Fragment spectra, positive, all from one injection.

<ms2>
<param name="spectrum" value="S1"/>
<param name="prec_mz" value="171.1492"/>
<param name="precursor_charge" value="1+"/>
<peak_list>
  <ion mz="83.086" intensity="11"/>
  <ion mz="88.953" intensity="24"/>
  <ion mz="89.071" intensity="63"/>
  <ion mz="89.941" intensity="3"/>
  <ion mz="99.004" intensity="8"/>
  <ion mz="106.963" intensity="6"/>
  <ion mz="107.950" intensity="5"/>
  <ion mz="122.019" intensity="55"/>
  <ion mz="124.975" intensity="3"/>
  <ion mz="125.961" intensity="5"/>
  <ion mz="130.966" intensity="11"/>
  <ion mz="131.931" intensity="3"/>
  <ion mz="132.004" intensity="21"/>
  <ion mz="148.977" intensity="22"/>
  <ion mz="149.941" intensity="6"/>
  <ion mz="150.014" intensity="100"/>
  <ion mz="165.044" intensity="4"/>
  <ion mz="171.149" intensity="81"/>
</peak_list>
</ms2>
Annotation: Ion formula probably C9H19N2O+. This spectrum alone may not be enough to confirm it. Much of the strong signal is not assigned to this ion. Retention time: 228 s.

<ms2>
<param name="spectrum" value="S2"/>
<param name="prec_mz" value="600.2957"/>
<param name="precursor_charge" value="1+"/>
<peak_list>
  <ion mz="81.070" intensity="10" assignment="C6H9+"/>
  <ion mz="95.086" intensity="8" assignment="C7H11+"/>
  <ion mz="168.084" intensity="19" assignment="C9H14NS+"/>
  <ion mz="231.043" intensity="11"/>
  <ion mz="264.141" intensity="12" assignment="C15H22NOS+"/>
  <ion mz="270.103" intensity="19" assignment="C18H12N3+"/>
  <ion mz="271.109" intensity="7"/>
  <ion mz="275.200" intensity="10" assignment="C18H27O2+"/>
  <ion mz="282.152" intensity="57" assignment="C15H24NO2S+"/>
  <ion mz="283.155" intensity="12"/>
  <ion mz="350.215" intensity="14" assignment="C20H32NO2S+"/>
  <ion mz="368.226" intensity="10"/>
  <ion mz="384.171" intensity="41" assignment="C18H28N2O5S+•"/>
  <ion mz="385.176" intensity="17"/>
  <ion mz="453.242" intensity="100" assignment="C23H37N2O5S+ (loss of C5H9NO4)"/>
  <ion mz="454.245" intensity="32"/>
  <ion mz="455.243" intensity="8"/>
  <ion mz="525.263" intensity="6" assignment="C26H41N2O7S+ (loss of C2H5NO2)"/>
</peak_list>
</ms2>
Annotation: Ion formula probably C28H46N3O9S+. This scan alone may not settle the call. Retention time: 230 s.

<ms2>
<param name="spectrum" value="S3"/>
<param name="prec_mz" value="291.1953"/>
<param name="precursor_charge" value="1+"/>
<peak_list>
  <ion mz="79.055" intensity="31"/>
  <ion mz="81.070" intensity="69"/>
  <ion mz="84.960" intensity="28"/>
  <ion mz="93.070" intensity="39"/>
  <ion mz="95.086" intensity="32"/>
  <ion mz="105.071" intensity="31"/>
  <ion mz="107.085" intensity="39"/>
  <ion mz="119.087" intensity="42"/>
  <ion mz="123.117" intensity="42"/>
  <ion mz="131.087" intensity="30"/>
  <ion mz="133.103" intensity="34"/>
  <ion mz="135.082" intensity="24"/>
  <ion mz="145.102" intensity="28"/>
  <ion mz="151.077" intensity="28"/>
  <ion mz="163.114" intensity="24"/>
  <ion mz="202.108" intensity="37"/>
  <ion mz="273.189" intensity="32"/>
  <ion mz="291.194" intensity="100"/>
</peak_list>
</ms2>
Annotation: Ion formula C18H27O3+; adduct and structure open. This scan alone may not settle the call. Retention time: 234 s.

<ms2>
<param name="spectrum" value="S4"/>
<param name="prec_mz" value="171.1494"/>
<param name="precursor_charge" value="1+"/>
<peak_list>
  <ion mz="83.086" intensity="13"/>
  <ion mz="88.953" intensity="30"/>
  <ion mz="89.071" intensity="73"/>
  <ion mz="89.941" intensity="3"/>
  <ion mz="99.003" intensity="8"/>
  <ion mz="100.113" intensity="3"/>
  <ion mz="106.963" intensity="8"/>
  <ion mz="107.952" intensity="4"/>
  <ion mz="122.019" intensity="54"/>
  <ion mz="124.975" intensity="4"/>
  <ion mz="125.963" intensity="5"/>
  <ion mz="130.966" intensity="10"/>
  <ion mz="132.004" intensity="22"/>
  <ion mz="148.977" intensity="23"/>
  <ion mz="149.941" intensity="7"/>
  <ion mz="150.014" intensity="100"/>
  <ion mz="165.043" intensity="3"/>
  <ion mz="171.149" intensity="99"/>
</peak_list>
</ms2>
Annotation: Ion formula probably C9H19N2O+. This spectrum alone may not be enough to confirm it. Much of the strong signal is not assigned to this ion. Retention time: 235 s.

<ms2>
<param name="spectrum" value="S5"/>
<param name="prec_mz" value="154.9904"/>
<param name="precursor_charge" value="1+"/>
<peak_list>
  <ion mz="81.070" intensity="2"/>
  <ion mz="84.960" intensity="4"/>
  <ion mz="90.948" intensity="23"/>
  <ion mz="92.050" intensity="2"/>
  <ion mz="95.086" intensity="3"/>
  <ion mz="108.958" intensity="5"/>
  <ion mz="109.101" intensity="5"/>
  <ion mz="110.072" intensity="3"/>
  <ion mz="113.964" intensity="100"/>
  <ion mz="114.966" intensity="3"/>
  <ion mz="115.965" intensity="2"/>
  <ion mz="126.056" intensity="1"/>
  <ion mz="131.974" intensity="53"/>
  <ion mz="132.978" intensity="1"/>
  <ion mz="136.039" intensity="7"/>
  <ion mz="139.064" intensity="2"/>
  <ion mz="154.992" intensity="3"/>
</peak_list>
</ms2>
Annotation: Reads as inorganic or metal-containing ion. Retention time: 237 s.

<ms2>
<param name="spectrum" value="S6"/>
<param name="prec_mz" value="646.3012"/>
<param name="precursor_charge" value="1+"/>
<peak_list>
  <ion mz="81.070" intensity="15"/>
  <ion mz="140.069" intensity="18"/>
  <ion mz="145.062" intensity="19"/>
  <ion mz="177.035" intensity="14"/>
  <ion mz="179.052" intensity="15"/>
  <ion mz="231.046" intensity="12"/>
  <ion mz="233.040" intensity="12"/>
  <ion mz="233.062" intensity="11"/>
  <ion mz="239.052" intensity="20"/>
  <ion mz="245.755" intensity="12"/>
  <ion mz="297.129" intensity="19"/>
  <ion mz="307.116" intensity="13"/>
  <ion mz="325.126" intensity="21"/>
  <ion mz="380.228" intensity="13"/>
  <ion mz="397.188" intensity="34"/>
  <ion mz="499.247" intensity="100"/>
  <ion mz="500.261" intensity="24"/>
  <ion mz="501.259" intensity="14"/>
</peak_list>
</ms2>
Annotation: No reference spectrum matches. Formula: undetermined. By mass alone: 81.070 C6H9+. Retention time: 238 s.

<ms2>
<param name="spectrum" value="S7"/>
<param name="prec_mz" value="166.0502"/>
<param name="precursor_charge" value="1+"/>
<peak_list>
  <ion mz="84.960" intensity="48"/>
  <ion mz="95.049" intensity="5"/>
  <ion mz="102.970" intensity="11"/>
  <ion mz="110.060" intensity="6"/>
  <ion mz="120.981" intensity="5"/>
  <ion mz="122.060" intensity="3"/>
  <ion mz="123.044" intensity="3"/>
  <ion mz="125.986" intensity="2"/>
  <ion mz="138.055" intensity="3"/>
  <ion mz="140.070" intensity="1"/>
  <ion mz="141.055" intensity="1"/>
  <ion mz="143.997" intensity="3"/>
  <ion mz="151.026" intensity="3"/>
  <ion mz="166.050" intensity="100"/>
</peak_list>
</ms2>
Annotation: Likely calcium adduct ion: CaC2H12N3O3+. Retention time: 239 s.

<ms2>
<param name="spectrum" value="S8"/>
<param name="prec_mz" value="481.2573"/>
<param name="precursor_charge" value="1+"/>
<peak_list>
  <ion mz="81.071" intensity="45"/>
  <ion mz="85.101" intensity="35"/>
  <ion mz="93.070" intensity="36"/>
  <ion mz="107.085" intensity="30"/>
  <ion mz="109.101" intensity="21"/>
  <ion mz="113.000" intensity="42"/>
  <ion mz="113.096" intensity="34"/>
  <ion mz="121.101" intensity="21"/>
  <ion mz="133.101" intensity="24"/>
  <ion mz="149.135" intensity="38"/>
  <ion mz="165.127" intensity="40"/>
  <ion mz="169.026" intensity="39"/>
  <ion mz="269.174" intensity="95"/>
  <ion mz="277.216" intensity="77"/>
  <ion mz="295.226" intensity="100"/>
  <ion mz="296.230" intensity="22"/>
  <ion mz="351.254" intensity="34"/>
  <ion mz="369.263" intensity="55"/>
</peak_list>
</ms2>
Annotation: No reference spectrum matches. Formula: undetermined. By mass alone: 133.101 C10H13+, 121.101 C9H13+, 109.101 C8H13+, 107.085 C8H11+, 93.070 C7H9+, 85.101 C6H13+, 81.071 C6H9+. Retention time: 239 s.

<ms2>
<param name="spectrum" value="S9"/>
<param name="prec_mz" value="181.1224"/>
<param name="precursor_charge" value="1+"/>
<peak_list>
  <ion mz="83.049" intensity="9" assignment="C5H7O+ (loss of C6H10O)"/>
  <ion mz="93.070" intensity="11" assignment="C7H9+ (loss of C4H8O2)"/>
  <ion mz="95.085" intensity="12" assignment="C7H11+ (loss of C4H6O2)"/>
  <ion mz="97.991" intensity="8"/>
  <ion mz="107.086" intensity="22" assignment="C8H11+ (loss of C3H6O2)"/>
  <ion mz="111.044" intensity="100" assignment="C6H7O2+ (loss of C5H10)"/>
  <ion mz="112.048" intensity="7"/>
  <ion mz="113.964" intensity="59"/>
  <ion mz="125.060" intensity="28" assignment="C7H9O2+ (loss of C4H8)"/>
  <ion mz="131.974" intensity="29"/>
  <ion mz="135.080" intensity="19" assignment="C9H11O+ (loss of C2H6O)"/>
  <ion mz="135.117" intensity="20" assignment="C10H15+ (loss of CH2O2)"/>
  <ion mz="140.069" intensity="13"/>
  <ion mz="141.959" intensity="12"/>
  <ion mz="145.101" intensity="19" assignment="C11H13+ (loss of 2 H2O)"/>
  <ion mz="159.969" intensity="14"/>
  <ion mz="163.112" intensity="19" assignment="C11H15O+ (loss of H2O)"/>
  <ion mz="181.122" intensity="28" assignment="precursor"/>
</peak_list>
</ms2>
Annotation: Likely formula C11H16O2 ([M+H]+, ion C11H17O2+). Retention time: 240 s.

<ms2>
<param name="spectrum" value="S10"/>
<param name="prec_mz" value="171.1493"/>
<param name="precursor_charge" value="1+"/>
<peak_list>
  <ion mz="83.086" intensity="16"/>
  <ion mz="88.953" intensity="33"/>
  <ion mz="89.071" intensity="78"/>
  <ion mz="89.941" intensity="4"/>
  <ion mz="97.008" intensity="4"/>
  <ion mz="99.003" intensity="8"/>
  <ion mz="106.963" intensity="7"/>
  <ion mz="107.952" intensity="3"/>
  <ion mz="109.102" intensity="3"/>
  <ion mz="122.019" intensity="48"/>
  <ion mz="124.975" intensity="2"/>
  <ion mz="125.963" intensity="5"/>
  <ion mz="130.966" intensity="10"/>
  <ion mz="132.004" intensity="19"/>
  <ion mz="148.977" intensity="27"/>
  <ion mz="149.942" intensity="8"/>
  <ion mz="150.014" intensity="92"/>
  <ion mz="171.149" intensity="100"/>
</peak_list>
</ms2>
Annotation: Ion formula probably C9H19N2O+. This spectrum alone may not be enough to confirm it. Much of the strong signal is not assigned to this ion. Retention time: 242 s.

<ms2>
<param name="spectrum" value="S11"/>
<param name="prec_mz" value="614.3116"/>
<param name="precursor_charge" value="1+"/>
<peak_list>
  <ion mz="81.071" intensity="5" assignment="C6H9+"/>
  <ion mz="95.086" intensity="8" assignment="C7H11+"/>
  <ion mz="119.087" intensity="8"/>
  <ion mz="121.102" intensity="4"/>
  <ion mz="168.086" intensity="15" assignment="C5H14NO5+"/>
  <ion mz="231.047" intensity="10"/>
  <ion mz="264.145" intensity="5" assignment="C11H22NO6+"/>
  <ion mz="275.206" intensity="12"/>
  <ion mz="282.152" intensity="39" assignment="C15H24NO2S+"/>
  <ion mz="284.123" intensity="14"/>
  <ion mz="350.222" intensity="13"/>
  <ion mz="368.233" intensity="11" assignment="C22H30N3O2+"/>
  <ion mz="398.188" intensity="29" assignment="C19H30N2O5S+•"/>
  <ion mz="399.200" intensity="11" assignment="C20H31O8+"/>
  <ion mz="467.257" intensity="100"/>
  <ion mz="468.262" intensity="34"/>
  <ion mz="469.268" intensity="10" assignment="C27H37N2O5+ (loss of C2H11NO4S)"/>
  <ion mz="525.266" intensity="3"/>
</peak_list>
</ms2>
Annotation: Likely formula C29H47N3O9S ([M+H]+, ion C29H48N3O9S+). Class: Carboxylic acids and derivatives. This scan alone may not settle the call. Retention time: 243 s.

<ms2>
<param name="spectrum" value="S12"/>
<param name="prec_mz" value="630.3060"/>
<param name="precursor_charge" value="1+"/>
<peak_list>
  <ion mz="81.070" intensity="11" assignment="C6H9+"/>
  <ion mz="99.055" intensity="31" assignment="C4H7N2O+"/>
  <ion mz="130.050" intensity="37" assignment="C5H8NO3+"/>
  <ion mz="131.045" intensity="19" assignment="C4H7N2O3+"/>
  <ion mz="145.061" intensity="77" assignment="C5H9N2O3+"/>
  <ion mz="153.066" intensity="11" assignment="C7H9N2O2+"/>
  <ion mz="155.081" intensity="10" assignment="C7H11N2O2+"/>
  <ion mz="177.033" intensity="100"/>
  <ion mz="181.061" intensity="62" assignment="C8H9N2O3+"/>
  <ion mz="199.071" intensity="28" assignment="C8H11N2O4+"/>
  <ion mz="256.093" intensity="27" assignment="C10H14N3O5+"/>
  <ion mz="274.103" intensity="21" assignment="C10H16N3O6+"/>
  <ion mz="275.200" intensity="25" assignment="C18H27O2+"/>
  <ion mz="288.065" intensity="13"/>
  <ion mz="306.075" intensity="24"/>
  <ion mz="307.231" intensity="11" assignment="C16H35O3S+"/>
  <ion mz="322.070" intensity="18"/>
  <ion mz="483.252" intensity="13"/>
</peak_list>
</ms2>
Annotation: Ion formula probably C29H48N3O10S+. Retention time: 243 s.

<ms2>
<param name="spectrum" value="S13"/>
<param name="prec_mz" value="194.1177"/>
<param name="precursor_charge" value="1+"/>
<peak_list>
  <ion mz="79.054" intensity="4" assignment="C6H7+ (loss of C5H9NO2)"/>
  <ion mz="81.070" intensity="11" assignment="C6H9+ (loss of C5H7NO2)"/>
  <ion mz="93.070" intensity="9" assignment="C7H9+ (loss of C4H7NO2)"/>
  <ion mz="95.049" intensity="5" assignment="C6H7O+ (loss of C5H9NO)"/>
  <ion mz="95.086" intensity="5" assignment="C7H11+ (loss of C4H5NO2)"/>
  <ion mz="110.060" intensity="6" assignment="C6H8NO+ (loss of C5H8O)"/>
  <ion mz="113.964" intensity="16"/>
  <ion mz="122.060" intensity="6" assignment="C7H8NO+ (loss of C4H8O)"/>
  <ion mz="131.974" intensity="8"/>
  <ion mz="135.044" intensity="53" assignment="C8H7O2+ (loss of C3H9N)"/>
  <ion mz="135.117" intensity="4" assignment="C10H15+ (loss of CHNO2)"/>
  <ion mz="136.047" intensity="5"/>
  <ion mz="140.071" intensity="7" assignment="C7H10NO2+ (loss of C4H6)"/>
  <ion mz="149.133" intensity="5"/>
  <ion mz="150.055" intensity="63" assignment="C8H8NO2+ (loss of C3H8)"/>
  <ion mz="166.050" intensity="7"/>
  <ion mz="178.050" intensity="95"/>
  <ion mz="194.118" intensity="100" assignment="precursor"/>
</peak_list>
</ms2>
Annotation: Ion formula C11H16NO2+; adduct and structure open. Retention time: 244 s.

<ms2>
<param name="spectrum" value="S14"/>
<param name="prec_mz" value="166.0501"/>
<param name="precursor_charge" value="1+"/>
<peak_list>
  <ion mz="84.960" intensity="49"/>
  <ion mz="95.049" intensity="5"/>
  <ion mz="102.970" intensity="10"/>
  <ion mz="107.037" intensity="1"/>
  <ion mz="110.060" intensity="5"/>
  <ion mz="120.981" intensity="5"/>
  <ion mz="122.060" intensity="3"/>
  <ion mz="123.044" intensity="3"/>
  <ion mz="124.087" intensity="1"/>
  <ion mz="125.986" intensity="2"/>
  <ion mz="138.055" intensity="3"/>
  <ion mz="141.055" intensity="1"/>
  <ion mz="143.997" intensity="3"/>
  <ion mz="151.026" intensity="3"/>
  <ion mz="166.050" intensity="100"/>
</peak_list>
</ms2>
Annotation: Likely calcium adduct ion: CaC2H12N3O3+. Retention time: 245 s.

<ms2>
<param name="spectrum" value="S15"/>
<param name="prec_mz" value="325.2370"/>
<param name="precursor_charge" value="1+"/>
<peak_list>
  <ion mz="81.071" intensity="57" assignment="C6H9+"/>
  <ion mz="91.055" intensity="22" assignment="C7H7+"/>
  <ion mz="93.071" intensity="36" assignment="C7H9+"/>
  <ion mz="95.086" intensity="34" assignment="C7H11+"/>
  <ion mz="105.071" intensity="27"/>
  <ion mz="107.087" intensity="32"/>
  <ion mz="119.086" intensity="41" assignment="C9H11+"/>
  <ion mz="121.103" intensity="29"/>
  <ion mz="123.118" intensity="13"/>
  <ion mz="131.087" intensity="32"/>
  <ion mz="133.103" intensity="39"/>
  <ion mz="145.103" intensity="28"/>
  <ion mz="147.119" intensity="24"/>
  <ion mz="159.119" intensity="26"/>
  <ion mz="273.188" intensity="13"/>
  <ion mz="275.200" intensity="100" assignment="C18H27O2+ (loss of CH6O2)"/>
  <ion mz="276.207" intensity="34" assignment="C18H28O2+•"/>
  <ion mz="307.232" intensity="36"/>
</peak_list>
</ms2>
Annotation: Likely formula C19H32O4 ([M+H]+, ion C19H33O4+). This scan alone may not settle the call. Retention time: 245 s.

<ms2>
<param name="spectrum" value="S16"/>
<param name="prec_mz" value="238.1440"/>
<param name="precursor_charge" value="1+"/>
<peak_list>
  <ion mz="81.071" intensity="3"/>
  <ion mz="89.060" intensity="2"/>
  <ion mz="95.086" intensity="2"/>
  <ion mz="103.075" intensity="4" assignment="C5H11O2+ (loss of C8H9NO)"/>
  <ion mz="109.065" intensity="6" assignment="C7H9O+ (loss of C6H11NO2)"/>
  <ion mz="119.086" intensity="1"/>
  <ion mz="123.081" intensity="1"/>
  <ion mz="136.112" intensity="5" assignment="C9H14N+ (loss of C4H6O3)"/>
  <ion mz="137.098" intensity="4"/>
  <ion mz="150.056" intensity="2"/>
  <ion mz="163.041" intensity="2"/>
  <ion mz="178.050" intensity="5"/>
  <ion mz="178.101" intensity="3"/>
  <ion mz="178.123" intensity="100" assignment="C11H16NO+ (loss of C2H4O2)"/>
  <ion mz="179.055" intensity="2"/>
  <ion mz="179.126" intensity="15"/>
  <ion mz="196.063" intensity="2"/>
  <ion mz="238.144" intensity="85" assignment="precursor"/>
</peak_list>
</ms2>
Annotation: Likely formula C13H19NO3 ([M+H]+, ion C13H20NO3+). Retention time: 246 s.

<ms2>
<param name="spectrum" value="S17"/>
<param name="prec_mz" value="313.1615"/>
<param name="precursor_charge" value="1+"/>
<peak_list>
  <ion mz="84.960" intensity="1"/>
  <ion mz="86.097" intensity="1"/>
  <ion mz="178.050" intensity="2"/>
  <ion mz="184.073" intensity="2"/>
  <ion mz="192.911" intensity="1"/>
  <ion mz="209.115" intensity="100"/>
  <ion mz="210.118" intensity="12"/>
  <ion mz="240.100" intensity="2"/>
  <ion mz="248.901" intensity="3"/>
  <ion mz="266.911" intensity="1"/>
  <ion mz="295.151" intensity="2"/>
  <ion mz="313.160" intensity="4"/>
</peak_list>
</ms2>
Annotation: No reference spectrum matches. Formula: undetermined. Retention time: 246 s.

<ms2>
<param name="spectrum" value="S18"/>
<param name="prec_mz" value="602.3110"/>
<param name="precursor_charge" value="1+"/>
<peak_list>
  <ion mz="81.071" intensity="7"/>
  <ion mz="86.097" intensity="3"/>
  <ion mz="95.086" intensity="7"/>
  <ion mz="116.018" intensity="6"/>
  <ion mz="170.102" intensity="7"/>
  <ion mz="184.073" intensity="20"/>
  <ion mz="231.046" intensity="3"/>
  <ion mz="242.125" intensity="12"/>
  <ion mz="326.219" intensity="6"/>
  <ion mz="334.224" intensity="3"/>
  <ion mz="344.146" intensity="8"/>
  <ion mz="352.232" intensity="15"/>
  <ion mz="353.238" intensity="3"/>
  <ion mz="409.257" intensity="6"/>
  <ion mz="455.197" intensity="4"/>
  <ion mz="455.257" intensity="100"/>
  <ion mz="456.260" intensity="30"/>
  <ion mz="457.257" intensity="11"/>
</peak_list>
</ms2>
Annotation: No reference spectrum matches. Formula: undetermined. By mass alone: 95.086 C7H11+, 81.071 C6H9+. Retention time: 247 s.

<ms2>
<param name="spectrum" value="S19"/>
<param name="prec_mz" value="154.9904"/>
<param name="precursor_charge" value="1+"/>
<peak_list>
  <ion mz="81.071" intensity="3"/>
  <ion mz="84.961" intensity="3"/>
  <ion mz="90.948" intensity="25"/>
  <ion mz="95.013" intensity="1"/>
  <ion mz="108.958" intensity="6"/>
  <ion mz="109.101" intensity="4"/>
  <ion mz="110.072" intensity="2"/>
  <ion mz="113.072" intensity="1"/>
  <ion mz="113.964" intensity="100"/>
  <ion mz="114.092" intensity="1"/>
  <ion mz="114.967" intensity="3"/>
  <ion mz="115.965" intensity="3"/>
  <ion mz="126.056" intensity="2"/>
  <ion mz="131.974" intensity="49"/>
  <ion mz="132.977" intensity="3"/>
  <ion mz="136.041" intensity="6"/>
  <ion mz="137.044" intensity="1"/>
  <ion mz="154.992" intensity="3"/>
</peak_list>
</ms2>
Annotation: Reads as inorganic or metal-containing ion. Retention time: 248 s.

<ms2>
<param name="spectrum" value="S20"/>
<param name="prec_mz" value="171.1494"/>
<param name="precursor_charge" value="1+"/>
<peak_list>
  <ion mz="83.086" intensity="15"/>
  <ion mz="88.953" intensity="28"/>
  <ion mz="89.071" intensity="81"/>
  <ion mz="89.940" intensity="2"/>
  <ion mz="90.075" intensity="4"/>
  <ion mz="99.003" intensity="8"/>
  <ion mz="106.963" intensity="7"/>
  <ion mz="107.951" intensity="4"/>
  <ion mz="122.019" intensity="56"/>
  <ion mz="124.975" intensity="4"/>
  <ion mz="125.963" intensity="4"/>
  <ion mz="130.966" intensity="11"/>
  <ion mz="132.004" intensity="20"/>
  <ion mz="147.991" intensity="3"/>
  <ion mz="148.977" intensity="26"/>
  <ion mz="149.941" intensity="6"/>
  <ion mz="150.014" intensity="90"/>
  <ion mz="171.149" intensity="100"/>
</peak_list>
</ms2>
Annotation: Ion formula probably C9H19N2O+. This spectrum alone may not be enough to confirm it. Much of the strong signal is not assigned to this ion. Retention time: 248 s.

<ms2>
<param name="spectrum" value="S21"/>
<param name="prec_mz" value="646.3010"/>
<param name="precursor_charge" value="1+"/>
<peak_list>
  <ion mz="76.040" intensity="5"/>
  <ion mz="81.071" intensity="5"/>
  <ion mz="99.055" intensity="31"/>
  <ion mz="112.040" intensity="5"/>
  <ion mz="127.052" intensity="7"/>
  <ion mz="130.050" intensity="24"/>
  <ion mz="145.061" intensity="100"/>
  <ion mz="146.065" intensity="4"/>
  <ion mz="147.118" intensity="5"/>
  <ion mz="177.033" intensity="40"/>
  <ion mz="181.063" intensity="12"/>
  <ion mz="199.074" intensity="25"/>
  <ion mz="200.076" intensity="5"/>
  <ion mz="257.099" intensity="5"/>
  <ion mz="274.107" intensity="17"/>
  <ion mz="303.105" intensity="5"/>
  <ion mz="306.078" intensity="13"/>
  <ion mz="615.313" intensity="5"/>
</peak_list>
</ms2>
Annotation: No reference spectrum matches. Formula: undetermined. By mass alone: 145.061 C5H9N2O3+, 130.050 C5H8NO3+, 112.040 C5H6NO2+, 99.055 C4H7N2O+, 76.040 C2H6NO2+. Retention time: 248 s.

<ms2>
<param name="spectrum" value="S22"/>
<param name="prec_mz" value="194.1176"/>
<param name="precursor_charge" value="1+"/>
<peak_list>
  <ion mz="81.070" intensity="5" assignment="C6H9+ (loss of C5H7NO2)"/>
  <ion mz="93.070" intensity="5" assignment="C7H9+ (loss of C4H7NO2)"/>
  <ion mz="95.049" intensity="5" assignment="C6H7O+ (loss of C5H9NO)"/>
  <ion mz="107.049" intensity="4" assignment="C7H7O+ (loss of C4H9NO)"/>
  <ion mz="110.060" intensity="6" assignment="C6H8NO+ (loss of C5H8O)"/>
  <ion mz="113.964" intensity="14"/>
  <ion mz="122.060" intensity="5" assignment="C7H8NO+ (loss of C4H8O)"/>
  <ion mz="123.044" intensity="3" assignment="C7H7O2+ (loss of C4H9N)"/>
  <ion mz="131.974" intensity="8"/>
  <ion mz="135.044" intensity="50" assignment="C8H7O2+ (loss of C3H9N)"/>
  <ion mz="136.048" intensity="5"/>
  <ion mz="139.063" intensity="4"/>
  <ion mz="140.071" intensity="6" assignment="C7H10NO2+ (loss of C4H6)"/>
  <ion mz="149.133" intensity="4"/>
  <ion mz="150.055" intensity="59" assignment="C8H8NO2+ (loss of C3H8)"/>
  <ion mz="166.050" intensity="6"/>
  <ion mz="178.050" intensity="83"/>
  <ion mz="194.117" intensity="100" assignment="precursor"/>
</peak_list>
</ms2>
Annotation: Ion formula C11H16NO2+; adduct and structure open. Retention time: 249 s.

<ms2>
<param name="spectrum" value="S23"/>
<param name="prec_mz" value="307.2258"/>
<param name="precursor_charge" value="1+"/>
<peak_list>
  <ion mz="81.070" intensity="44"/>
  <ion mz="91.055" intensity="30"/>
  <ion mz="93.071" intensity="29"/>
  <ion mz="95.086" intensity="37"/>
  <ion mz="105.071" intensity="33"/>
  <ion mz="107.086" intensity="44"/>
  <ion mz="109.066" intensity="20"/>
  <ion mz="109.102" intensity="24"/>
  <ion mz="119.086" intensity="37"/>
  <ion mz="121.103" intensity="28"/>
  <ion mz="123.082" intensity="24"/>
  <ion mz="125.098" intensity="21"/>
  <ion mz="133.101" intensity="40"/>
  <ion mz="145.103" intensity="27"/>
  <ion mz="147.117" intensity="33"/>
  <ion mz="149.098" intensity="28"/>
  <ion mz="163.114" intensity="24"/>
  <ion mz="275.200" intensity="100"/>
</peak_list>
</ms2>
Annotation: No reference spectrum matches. Candidate ion formulas, none certain: C19H31O3+ 0.85. Under C19H31O3+: fragment formulas: 275.200 C18H27O2+, 147.117 C11H15+, 133.101 C10H13+, 119.086 C9H11+, 107.086 C8H11+, 95.086 C7H11+, 93.071 C7H9+, 91.055 C7H7+, 81.070 C6H9+. Neutral losses: CH4O to 275.200. Retention time: 249 s.

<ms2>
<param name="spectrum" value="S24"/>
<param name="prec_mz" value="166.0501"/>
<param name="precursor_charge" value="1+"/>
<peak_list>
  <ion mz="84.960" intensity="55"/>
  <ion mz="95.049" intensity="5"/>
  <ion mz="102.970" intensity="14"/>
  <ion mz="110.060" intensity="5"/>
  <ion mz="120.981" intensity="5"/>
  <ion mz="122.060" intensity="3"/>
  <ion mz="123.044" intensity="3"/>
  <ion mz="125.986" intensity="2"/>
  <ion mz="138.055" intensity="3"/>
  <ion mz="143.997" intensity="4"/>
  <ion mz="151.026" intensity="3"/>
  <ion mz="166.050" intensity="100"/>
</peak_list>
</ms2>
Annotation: Likely calcium adduct ion: CaC2H12N3O3+. Retention time: 251 s.

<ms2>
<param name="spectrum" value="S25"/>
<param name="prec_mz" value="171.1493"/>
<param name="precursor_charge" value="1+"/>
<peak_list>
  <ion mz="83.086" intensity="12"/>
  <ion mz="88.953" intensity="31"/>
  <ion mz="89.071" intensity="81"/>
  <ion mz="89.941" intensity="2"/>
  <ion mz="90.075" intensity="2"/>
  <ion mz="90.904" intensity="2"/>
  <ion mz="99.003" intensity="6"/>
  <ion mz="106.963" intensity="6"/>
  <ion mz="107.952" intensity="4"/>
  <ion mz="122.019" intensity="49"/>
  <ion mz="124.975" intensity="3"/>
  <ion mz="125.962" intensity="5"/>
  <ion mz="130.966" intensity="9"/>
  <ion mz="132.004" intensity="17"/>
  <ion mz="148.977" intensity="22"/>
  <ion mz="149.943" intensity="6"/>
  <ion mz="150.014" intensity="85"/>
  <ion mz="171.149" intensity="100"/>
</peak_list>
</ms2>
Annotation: Ion formula probably C9H19N2O+. This spectrum alone may not be enough to confirm it. Much of the strong signal is not assigned to this ion. Retention time: 255 s.

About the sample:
Species: Zea mays
MS platform: Q-Exactive
Preparation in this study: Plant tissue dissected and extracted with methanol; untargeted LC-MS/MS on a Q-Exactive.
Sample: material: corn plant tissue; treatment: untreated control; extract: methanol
Study: Corn-Bacillus Interaction V
